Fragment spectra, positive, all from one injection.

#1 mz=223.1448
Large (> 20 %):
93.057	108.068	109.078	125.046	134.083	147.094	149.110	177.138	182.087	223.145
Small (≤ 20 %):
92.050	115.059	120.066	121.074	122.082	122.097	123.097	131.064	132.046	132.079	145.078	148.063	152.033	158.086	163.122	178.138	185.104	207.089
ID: Ion formula C12H19N2O2+; adduct and structure open. This scan alone may not settle the call. Much of the strong signal is not assigned to this ion. RT 4.5 min.

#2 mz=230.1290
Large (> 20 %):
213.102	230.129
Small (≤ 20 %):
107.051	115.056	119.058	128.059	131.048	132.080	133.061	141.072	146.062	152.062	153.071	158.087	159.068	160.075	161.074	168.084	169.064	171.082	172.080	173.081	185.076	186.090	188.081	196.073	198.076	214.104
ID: Neutral losses: NH3 to 213.102, C3H6 to 188.081. Likely formula C13H15N3O ([M+H]+, ion C13H16N3O+). This scan alone may not settle the call. Confidence 0.77. RT 4.4 min.

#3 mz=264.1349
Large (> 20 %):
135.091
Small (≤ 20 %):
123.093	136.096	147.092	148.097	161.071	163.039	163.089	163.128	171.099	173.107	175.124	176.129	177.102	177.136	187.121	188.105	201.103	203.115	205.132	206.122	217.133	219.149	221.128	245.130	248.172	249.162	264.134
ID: Low-mass fragments fit 148.097 C6H14NO3+, 123.093 C7H11N2+. Formula candidates: C13H18N3O3+, score 0.43. RT 4.2 min.

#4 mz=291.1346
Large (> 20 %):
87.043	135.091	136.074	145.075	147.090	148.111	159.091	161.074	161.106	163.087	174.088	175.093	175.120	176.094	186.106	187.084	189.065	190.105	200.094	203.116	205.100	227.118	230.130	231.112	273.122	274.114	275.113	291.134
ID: Neutral losses: H2O to 273.122, C2H4O2 to 231.112, CH2O2 + H2O to 227.118, C5H8O4 to 159.091. Likely formula C15H18N2O4 ([M+H]+, ion C15H19N2O4+). Confidence 0.79. RT 4.2 min.

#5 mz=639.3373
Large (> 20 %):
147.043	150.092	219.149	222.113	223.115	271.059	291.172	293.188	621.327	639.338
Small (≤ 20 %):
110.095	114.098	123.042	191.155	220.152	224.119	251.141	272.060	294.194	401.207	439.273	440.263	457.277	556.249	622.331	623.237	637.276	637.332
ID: Neutral losses: H2O to 621.327. Tentative composition C34H47N4O8+. Confidence 0.56. RT 5.0 min.

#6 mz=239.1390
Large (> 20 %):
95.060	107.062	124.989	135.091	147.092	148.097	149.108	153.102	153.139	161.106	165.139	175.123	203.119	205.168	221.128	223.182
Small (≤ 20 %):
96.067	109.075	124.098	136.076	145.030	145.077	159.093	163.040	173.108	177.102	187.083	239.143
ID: Neutral losses: H2O to 221.128, CH2O2 + H2O to 175.123, C2H2O3 to 165.139, C3H2O3 to 153.139. Likely formula C12H18N2O3 ([M+H]+, ion C12H19N2O3+). Confidence 0.76. RT 4.2 min.
Possible structures for C12H18N2O3 [M+H]+ (probability): N-[3-[bis(2-hydroxyethyl)amino]phenyl]acetamide, CC(=O)Nc1cccc(N(CCO)CCO)c1 (0.15); other (0.85)

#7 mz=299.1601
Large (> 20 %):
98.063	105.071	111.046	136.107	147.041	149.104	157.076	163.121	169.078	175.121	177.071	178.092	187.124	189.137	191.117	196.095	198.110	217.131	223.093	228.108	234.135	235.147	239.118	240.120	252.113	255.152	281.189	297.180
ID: Tentative composition C14H23N2O5+. This scan alone may not settle the call. RT 4.3 min.

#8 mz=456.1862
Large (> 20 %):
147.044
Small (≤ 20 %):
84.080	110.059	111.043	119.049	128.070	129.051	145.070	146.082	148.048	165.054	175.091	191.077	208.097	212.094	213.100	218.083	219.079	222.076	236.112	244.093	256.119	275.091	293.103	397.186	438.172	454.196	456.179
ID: Likely formula C21H29NO10 ([M+H]+, ion C21H30NO10+). Confidence 0.70. RT 4.4 min.

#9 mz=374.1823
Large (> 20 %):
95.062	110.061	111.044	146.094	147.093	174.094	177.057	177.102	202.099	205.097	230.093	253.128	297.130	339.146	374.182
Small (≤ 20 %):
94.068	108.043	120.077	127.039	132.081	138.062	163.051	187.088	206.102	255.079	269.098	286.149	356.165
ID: Neutral losses: H2O + NH3 to 339.146. Low-mass fragments fit 132.081 C9H10N+. RT 4.5 min.

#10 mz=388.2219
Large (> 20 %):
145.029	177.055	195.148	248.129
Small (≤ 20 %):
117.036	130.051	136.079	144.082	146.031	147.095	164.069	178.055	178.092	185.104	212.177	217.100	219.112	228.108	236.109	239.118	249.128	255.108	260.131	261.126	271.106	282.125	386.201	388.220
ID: Tentative composition C21H30N3O4+. This scan alone may not settle the call. Confidence 0.72. RT 4.5 min.

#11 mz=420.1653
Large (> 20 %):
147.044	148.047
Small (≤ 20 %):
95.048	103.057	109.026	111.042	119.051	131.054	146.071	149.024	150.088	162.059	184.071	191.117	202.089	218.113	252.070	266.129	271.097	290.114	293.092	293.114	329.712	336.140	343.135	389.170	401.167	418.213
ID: Tentative composition C21H26NO8+. Confidence 0.80. RT 5.0 min.

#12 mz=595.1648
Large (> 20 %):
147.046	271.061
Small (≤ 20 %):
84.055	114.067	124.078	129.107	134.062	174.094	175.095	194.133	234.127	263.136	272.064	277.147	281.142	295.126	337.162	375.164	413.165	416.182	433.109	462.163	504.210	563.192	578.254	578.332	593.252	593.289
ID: Neutral losses: C6H10O5 to 433.109, C12H20O10 to 271.061. Ion formula C27H31O15+; adduct and structure open. RT 5.0 min.

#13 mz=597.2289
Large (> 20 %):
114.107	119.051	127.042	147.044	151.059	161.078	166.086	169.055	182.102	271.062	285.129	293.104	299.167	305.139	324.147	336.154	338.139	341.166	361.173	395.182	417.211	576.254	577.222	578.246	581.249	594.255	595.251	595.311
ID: Neutral losses: HF to 577.222. RT 4.8 min.

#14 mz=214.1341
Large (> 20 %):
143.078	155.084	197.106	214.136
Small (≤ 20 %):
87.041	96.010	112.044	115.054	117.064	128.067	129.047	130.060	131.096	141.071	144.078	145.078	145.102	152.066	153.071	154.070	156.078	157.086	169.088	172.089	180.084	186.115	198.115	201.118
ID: Neutral losses: NH3 to 197.106. Low-mass fragments fit 145.102 C11H13+, 141.071 C11H9+, 115.054 C9H7+. RT 5.2 min.

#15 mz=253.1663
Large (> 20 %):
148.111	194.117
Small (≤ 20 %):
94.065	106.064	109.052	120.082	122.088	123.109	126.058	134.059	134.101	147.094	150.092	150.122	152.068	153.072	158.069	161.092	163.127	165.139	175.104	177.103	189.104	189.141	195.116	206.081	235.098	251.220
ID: Low-mass fragments fit 165.139 C10H17N2+, 120.082 C8H10N+, 94.065 C6H8N+. Formula candidates: C12H21N4O2+, score 0.09. RT 4.7 min.

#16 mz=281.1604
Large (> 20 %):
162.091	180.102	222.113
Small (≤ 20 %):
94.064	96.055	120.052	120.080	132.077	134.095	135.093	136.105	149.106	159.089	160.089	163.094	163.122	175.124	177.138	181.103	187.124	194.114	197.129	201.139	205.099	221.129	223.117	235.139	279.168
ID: Low-mass fragments fit 120.080 C8H10N+. Formula candidates: C13H21N4O3+, score 0.34. RT 4.3 min.

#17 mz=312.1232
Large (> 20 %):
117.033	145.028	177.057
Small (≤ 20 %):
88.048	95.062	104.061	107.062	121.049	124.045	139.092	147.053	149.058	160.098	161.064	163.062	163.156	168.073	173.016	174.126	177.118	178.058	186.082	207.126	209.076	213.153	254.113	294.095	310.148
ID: Assigned ions: 145.028 C9H5O2+, 121.049 C4H9O4+, 117.033 C8H5O+. Ion formula C18H18NO4+; adduct and structure open. RT 5.1 min.

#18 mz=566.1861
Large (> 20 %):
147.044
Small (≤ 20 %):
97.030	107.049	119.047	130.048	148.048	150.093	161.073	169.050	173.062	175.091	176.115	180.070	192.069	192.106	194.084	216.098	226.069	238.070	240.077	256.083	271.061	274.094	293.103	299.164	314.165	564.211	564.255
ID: Tentative composition C26H32NO13+. Confidence 0.81. RT 4.9 min.

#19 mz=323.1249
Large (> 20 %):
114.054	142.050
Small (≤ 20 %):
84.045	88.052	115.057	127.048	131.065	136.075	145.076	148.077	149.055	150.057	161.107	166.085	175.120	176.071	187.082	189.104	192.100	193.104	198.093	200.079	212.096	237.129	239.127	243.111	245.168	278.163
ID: Low-mass fragments fit 142.050 C6H8NO3+, 114.054 C5H8NO2+, 84.045 C4H6NO+. RT 4.5 min.

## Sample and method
Organism or sample type: Solanum tuberosum
Instrument: maXis Impact
Study design: Metabolites of potato tubers were profiled by C18 LC-MS/MS in positive mode. Six potato types with white, red or purple flesh were compared after six processing methods (raw, baked, fried, chipped, microwaved, steamed), with three replicates each.
Strain: Mountain Rose
Treatment: Chips
Method: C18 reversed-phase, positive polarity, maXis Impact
Flesh color: Red
Material: potato tuber
Project: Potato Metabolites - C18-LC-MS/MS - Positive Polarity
